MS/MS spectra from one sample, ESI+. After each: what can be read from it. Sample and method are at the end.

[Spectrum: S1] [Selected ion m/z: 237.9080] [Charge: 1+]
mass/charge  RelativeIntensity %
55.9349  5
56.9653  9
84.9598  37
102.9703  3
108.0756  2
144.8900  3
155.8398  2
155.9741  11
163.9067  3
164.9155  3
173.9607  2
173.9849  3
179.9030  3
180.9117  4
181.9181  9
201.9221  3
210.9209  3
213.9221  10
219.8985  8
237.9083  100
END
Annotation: Likely inorganic or metal-containing ion. Confidence 0.80. tR 12.1 min.

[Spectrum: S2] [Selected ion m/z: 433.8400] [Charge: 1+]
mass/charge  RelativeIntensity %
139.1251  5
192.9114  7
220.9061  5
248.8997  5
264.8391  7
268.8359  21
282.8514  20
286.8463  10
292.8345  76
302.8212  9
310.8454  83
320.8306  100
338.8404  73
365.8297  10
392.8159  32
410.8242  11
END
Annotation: Likely inorganic or metal-containing ion. Confidence 0.80. tR 12.1 min.

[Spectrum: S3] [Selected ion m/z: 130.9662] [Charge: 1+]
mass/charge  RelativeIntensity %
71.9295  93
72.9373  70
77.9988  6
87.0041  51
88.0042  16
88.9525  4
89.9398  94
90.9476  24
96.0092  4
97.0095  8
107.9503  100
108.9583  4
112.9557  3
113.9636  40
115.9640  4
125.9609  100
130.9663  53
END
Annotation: Reads as iron adduct ion (FeC2H5NO2+). Confidence 0.97. tR 12.1 min.

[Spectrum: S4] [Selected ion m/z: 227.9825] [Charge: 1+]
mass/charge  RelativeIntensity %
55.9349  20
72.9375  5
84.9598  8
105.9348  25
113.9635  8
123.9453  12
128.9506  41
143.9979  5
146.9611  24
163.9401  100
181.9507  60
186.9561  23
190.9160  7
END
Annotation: Likely inorganic or metal-containing ion. Confidence 0.80. tR 12.1 min.

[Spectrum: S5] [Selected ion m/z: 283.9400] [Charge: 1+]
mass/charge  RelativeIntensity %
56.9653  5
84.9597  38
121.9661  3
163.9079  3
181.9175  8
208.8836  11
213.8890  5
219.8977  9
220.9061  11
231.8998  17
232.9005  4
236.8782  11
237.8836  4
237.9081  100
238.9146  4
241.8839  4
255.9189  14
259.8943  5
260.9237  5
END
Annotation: Likely inorganic or metal-containing ion. Confidence 0.80. tR 12.1 min.

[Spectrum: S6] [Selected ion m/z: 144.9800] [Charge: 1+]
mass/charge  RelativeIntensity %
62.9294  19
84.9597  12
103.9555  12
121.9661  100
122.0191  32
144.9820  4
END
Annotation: Likely inorganic or metal-containing ion. Confidence 0.80. tR 12.2 min.

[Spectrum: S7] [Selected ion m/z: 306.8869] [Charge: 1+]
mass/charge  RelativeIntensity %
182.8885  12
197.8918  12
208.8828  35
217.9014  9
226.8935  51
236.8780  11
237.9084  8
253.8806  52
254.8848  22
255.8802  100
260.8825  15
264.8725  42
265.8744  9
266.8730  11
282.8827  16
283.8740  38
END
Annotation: Likely inorganic or metal-containing ion. Confidence 0.80. tR 12.2 min.

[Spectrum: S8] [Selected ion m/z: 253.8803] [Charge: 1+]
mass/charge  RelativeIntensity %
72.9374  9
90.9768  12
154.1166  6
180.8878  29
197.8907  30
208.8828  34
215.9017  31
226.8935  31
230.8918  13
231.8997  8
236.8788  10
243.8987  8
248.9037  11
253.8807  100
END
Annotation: Likely inorganic or metal-containing ion. Confidence 0.80. tR 12.2 min.

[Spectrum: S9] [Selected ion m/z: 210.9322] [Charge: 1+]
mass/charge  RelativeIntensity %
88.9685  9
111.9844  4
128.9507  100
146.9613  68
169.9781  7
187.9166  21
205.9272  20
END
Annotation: Likely inorganic or metal-containing ion. Confidence 0.80. tR 12.2 min.

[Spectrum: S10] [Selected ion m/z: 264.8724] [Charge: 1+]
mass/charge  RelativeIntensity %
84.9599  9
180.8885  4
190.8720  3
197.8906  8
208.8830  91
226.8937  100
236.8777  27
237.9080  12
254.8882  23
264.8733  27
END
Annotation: Likely inorganic or metal-containing ion. Confidence 0.80. tR 12.2 min.

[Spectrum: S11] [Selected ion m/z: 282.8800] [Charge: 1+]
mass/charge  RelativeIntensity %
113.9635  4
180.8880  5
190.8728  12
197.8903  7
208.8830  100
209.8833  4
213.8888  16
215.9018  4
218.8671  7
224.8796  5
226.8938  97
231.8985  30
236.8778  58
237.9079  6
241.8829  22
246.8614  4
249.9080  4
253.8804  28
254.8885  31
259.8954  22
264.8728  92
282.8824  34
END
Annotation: Likely inorganic or metal-containing ion. Confidence 0.80. tR 12.3 min.

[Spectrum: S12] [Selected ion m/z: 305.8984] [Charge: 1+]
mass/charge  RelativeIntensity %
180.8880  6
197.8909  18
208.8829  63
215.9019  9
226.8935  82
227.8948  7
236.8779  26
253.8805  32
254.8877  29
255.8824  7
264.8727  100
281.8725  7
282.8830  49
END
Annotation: Likely inorganic or metal-containing ion. Confidence 0.80. tR 12.3 min.

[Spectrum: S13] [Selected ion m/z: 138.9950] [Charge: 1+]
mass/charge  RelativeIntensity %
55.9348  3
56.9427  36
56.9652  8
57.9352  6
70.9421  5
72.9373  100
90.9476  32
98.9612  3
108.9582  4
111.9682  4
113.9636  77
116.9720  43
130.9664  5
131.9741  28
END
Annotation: Likely inorganic or metal-containing ion. Confidence 0.80. tR 12.3 min.

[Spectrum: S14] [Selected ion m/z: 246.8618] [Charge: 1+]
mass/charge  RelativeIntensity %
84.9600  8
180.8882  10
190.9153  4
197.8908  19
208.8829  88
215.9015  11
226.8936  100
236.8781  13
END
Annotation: Likely inorganic or metal-containing ion. Confidence 0.80. tR 12.3 min.

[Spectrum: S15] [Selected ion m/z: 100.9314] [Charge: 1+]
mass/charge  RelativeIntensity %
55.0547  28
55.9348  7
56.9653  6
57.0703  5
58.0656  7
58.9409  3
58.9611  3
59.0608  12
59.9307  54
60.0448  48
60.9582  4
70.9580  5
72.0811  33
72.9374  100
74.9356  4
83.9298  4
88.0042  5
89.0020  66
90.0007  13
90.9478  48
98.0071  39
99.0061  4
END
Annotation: Reads as iron adduct ion (FeCHO2+). Confidence 0.97. tR 12.3 min.

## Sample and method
Instrument: Q Exactive
Study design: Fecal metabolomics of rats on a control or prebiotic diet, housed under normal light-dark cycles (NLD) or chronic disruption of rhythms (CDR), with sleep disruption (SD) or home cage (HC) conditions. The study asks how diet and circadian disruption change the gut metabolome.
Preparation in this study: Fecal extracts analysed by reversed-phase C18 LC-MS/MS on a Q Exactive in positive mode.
Run type: medium control
Title: ONR Primary - Rat - fecal
Tags: ONR, Stool, metabolomics, sleep, GNPS
